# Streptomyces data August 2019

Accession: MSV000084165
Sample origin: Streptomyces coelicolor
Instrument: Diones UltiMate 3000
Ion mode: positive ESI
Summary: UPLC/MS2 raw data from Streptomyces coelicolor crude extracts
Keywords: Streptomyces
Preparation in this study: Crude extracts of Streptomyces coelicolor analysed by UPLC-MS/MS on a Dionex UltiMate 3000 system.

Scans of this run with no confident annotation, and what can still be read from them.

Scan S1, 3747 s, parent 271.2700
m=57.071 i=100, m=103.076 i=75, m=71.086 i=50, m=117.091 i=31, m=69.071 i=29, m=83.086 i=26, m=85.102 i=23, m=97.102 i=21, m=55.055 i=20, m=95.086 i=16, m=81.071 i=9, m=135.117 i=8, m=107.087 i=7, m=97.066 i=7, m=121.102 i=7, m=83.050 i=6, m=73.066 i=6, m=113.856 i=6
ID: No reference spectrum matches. No confident formula. Low-mass fragments fit 71.086 C5H11+.

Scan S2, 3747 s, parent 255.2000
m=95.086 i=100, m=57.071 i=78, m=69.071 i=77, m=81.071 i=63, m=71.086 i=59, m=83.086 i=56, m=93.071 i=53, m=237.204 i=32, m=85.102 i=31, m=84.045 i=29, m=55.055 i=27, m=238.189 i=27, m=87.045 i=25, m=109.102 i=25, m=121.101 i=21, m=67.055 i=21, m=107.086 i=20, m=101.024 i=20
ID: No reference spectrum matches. No confident formula. Low-mass fragments fit 55.055 C4H7+.

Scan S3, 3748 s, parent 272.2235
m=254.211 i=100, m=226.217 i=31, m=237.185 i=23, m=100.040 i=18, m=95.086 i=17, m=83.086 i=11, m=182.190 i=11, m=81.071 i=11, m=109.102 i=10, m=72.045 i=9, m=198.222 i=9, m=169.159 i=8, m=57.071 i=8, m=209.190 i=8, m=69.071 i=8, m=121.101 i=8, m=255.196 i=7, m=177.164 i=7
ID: Fragments: 100.040 C4H6NO2+, 95.086 C7H11+. Composition C15H30NO3+; not identified further.
